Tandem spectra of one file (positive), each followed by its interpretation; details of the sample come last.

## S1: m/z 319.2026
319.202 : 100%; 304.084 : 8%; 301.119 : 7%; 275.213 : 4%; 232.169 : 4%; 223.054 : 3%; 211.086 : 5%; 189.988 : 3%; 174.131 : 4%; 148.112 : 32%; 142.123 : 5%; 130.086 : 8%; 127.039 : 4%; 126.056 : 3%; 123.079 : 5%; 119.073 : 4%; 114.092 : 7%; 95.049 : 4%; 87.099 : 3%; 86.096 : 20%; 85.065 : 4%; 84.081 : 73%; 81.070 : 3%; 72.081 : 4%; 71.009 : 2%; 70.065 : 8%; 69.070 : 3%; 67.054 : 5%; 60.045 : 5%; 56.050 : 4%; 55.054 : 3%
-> Low-mass fragments fit 148.112 C10H14N+, 86.096 C5H12N+, 84.081 C5H10N+. Possible markers: 86.096 (leucine or isoleucine immonium), 84.081 (lysine or pipecolate immonium). Tentative formulas, best first: C18H27N2O3+ 0.24. It comes off at 215 s.

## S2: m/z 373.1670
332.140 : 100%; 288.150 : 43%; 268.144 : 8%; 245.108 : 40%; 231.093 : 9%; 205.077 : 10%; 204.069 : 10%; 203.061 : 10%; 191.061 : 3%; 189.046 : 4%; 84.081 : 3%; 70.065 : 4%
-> Best ion formula, uncertain: C19H22FN4O3+. (p = 0.73). It comes off at 217 s.

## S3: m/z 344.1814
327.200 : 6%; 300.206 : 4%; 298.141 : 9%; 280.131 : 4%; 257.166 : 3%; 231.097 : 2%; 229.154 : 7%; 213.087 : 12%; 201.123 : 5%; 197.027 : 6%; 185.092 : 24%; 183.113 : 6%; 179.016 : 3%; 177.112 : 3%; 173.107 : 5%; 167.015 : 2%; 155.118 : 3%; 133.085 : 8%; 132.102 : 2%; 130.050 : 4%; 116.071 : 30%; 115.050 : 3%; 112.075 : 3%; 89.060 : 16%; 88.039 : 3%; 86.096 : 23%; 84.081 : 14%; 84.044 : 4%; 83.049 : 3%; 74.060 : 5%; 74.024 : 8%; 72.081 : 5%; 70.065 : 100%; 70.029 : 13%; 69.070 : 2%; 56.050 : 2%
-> Fragments: 185.092 C8H13N2O3+, 116.071 C5H10NO2+, 70.065 C4H8N+. [M+H]+ of C15H25N3O6; a weak lead is Asp-Pro-Ile, CCC(C)C(NC(=O)C1CCCN1C(=O)C(N)CC(=O)O)C(=O)O or something close to it. (p = 0.51). It comes off at 217 s.
Structure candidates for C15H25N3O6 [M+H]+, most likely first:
Asp-Pro-Ile, CCC(C)C(NC(=O)C1CCCN1C(=O)C(N)CC(=O)O)C(=O)O (25%)
Asp-Pro-Leu, CC(C)CC(NC(=O)C1CCCN1C(=O)C(N)CC(=O)O)C(=O)O (5%)
Asp-Ile-Pro, CCC(C)C(NC(=O)C(N)CC(=O)O)C(=O)N1CCCC1C(=O)O (4%)
Pro-Asp-Ile, CCC(C)C(NC(=O)C(CC(=O)O)NC(=O)C1CCCN1)C(=O)O (3%)
not listed (63%)

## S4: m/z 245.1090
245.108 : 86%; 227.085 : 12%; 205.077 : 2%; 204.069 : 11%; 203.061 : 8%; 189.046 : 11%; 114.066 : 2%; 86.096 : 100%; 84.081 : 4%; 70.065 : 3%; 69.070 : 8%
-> Mass differences fit C4H8 to 189.046. Low-mass fragments fit 86.096 C5H12N+. Possible markers: 86.096 (leucine or isoleucine immonium). Tentative formulas, best first: C14H14FN2O+ 0.26. It comes off at 218 s.

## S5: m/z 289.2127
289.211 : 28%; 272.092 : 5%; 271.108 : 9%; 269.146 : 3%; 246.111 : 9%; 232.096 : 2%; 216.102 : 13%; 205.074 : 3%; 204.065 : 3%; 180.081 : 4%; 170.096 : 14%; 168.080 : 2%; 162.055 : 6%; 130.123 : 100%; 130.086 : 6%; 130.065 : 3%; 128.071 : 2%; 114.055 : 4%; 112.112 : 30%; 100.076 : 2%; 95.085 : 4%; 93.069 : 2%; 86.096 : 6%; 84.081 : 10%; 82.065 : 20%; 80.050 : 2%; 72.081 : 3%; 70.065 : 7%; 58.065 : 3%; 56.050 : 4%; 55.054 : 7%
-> Fragment formulas: 130.123 C7H16NO+, 112.112 C7H14N+. Ion C14H29N2O4+, likely [M+H]+ of C14H28N2O4; structure open. (p = 0.77). It comes off at 218 s.

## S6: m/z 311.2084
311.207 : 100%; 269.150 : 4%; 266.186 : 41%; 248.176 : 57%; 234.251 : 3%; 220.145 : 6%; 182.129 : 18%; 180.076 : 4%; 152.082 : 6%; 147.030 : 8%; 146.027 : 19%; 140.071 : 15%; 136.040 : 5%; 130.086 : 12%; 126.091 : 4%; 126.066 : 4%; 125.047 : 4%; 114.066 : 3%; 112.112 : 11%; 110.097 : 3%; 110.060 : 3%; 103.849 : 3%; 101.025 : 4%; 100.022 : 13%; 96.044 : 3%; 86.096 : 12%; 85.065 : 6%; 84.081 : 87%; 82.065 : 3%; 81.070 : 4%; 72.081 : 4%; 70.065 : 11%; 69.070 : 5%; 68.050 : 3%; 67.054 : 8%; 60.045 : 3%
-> Mass differences fit CH3NO to 266.186. Low-mass fragments fit 140.071 C7H10NO2+, 130.086 C6H12NO2+, 84.081 C5H10N+. Possible markers: 84.081 (lysine or pipecolate immonium). Tentative formulas, best first: C15H27N4O3+ 0.44. It comes off at 220 s.

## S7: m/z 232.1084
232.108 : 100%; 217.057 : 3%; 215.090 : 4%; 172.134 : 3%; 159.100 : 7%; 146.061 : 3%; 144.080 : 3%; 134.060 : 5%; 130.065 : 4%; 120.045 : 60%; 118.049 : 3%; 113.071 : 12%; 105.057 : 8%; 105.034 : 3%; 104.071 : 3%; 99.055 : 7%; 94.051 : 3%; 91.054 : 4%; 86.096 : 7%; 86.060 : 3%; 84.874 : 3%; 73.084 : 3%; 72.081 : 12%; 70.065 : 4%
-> Composition C12H14N3O2+; not identified further. This scan alone may not settle the call. (p = 0.96). It comes off at 220 s.

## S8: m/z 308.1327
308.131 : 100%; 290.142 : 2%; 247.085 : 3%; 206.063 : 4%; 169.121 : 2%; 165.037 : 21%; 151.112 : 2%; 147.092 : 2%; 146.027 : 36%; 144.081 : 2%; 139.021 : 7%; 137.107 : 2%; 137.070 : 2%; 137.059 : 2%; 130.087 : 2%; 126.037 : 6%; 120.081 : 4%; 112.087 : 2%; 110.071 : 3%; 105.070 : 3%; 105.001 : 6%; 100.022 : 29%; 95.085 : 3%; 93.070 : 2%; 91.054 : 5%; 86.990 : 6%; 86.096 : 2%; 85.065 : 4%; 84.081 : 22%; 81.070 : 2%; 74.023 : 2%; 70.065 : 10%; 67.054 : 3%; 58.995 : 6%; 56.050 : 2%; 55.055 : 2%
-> Low-mass fragments fit 91.054 C7H7+, 84.081 C5H10N+, 70.065 C4H8N+. Possible markers: 84.081 (lysine or pipecolate immonium), 70.065 (proline immonium). Tentative formulas, best first: C16H22NO3S+ 0.42. It comes off at 220 s.

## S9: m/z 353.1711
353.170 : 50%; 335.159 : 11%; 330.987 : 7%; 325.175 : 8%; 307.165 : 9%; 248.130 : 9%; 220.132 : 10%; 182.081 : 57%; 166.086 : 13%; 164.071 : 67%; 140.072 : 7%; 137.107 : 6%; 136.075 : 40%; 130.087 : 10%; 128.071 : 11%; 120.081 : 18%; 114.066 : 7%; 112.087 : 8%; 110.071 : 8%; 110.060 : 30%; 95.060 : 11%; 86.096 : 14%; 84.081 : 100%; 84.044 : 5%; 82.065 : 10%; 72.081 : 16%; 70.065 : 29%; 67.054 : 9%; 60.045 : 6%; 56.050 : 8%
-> Best ion formula, uncertain: C17H25N2O6+. (p = 0.54). It comes off at 221 s.

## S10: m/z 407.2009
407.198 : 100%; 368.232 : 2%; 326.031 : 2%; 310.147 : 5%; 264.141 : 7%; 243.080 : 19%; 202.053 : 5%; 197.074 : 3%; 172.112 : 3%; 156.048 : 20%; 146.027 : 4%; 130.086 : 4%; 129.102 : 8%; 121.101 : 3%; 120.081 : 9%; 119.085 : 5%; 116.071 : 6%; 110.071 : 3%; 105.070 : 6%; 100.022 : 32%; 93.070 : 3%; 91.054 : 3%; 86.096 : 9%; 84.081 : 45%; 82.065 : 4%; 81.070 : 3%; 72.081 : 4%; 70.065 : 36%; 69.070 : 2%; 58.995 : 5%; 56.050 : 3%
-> Low-mass fragments fit 86.096 C5H12N+, 84.081 C5H10N+, 70.065 C4H8N+. Possible markers: 86.096 (leucine or isoleucine immonium), 84.081 (lysine or pipecolate immonium), 70.065 (proline immonium). Tentative formulas, best first: C21H31N2O4S+ 0.29. It comes off at 221 s.

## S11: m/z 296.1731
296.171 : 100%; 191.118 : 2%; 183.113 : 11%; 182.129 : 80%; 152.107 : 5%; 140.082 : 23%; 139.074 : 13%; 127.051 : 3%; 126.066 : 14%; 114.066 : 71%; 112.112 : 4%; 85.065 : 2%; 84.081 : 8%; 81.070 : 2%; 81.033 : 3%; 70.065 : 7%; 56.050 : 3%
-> Low-mass fragments fit 84.081 C5H10N+, 70.065 C4H8N+. It comes off at 222 s.

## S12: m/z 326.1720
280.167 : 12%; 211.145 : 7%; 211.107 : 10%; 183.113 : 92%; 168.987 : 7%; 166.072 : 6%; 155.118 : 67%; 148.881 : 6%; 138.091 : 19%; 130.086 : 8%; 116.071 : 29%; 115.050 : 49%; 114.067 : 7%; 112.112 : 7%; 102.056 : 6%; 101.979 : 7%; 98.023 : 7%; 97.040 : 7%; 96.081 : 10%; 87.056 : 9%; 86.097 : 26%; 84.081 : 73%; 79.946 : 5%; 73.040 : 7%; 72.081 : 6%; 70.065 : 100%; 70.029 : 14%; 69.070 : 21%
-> Best ion formula, uncertain: C15H24N3O5+. This scan alone may not settle the call. (p = 0.75). It comes off at 222 s.

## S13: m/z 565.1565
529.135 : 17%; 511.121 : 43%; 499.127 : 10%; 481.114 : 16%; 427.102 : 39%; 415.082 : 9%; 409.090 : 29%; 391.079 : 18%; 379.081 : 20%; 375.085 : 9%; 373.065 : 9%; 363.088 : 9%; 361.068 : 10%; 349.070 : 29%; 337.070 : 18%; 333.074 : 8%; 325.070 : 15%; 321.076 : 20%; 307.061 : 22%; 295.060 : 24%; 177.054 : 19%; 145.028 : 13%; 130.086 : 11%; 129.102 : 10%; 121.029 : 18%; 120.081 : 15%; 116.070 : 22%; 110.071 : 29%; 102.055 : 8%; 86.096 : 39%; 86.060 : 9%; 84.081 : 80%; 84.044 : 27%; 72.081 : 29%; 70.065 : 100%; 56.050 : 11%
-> Mass differences fit 2 H2O to 529.135. Low-mass fragments fit 86.096 C5H12N+, 84.081 C5H10N+, 70.065 C4H8N+. Possible markers: 86.096 (leucine or isoleucine immonium), 84.081 (lysine or pipecolate immonium), 70.065 (proline immonium). It comes off at 223 s.

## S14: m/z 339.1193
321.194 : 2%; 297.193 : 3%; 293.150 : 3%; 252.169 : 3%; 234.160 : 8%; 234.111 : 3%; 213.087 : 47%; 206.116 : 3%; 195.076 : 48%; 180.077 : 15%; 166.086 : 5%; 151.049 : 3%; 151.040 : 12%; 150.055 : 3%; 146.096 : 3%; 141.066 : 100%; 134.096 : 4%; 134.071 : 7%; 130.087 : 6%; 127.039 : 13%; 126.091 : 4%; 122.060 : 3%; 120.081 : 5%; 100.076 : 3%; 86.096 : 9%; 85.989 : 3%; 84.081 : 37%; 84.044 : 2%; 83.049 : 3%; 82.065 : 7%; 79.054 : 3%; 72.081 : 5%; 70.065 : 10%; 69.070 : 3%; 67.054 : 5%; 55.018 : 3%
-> Low-mass fragments fit 141.066 C6H9N2O2+, 127.039 C6H7O3+, 84.081 C5H10N+. Possible markers: 84.081 (lysine or pipecolate immonium). Tentative formulas, best first: C15H19N2O7+ 0.57. The first would be C15H18N2O7 as [M+H]+. It comes off at 223 s.

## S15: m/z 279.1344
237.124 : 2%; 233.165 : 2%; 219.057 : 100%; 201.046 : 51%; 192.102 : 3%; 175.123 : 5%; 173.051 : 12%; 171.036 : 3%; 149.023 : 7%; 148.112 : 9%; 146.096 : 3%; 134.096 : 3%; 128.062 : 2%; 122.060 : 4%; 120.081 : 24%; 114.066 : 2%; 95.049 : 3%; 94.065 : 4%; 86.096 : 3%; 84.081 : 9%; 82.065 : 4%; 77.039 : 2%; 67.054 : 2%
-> Best ion formula, uncertain: C14H19N2O4+. This scan alone may not settle the call. It comes off at 223 s.

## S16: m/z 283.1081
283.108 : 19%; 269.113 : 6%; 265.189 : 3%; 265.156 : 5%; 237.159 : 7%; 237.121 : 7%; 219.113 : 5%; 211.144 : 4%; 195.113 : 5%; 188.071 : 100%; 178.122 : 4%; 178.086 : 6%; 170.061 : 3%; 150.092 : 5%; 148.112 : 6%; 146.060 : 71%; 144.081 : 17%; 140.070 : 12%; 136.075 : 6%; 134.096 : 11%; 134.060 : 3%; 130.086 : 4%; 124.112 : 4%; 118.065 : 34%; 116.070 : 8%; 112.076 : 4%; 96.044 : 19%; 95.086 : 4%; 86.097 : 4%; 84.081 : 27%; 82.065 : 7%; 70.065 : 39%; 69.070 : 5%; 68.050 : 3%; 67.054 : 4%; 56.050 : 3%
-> Composition C16H15N2O3+; not identified further. This scan alone may not settle the call. (p = 0.92). It comes off at 224 s.
Structure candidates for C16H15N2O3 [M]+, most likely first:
O=C(O)C(Cc1c[nH]c2ccccc12)[n+]1cccc(O)c1 (in silico) (18%)
not listed (82%)

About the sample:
Organism: Mus musculus
MS platform: Q Exactive
Strain: C57BL/6J
Method: Q Exactive
Material: feces
Project: Hyperglycemic Gut Antibiotic Resilience
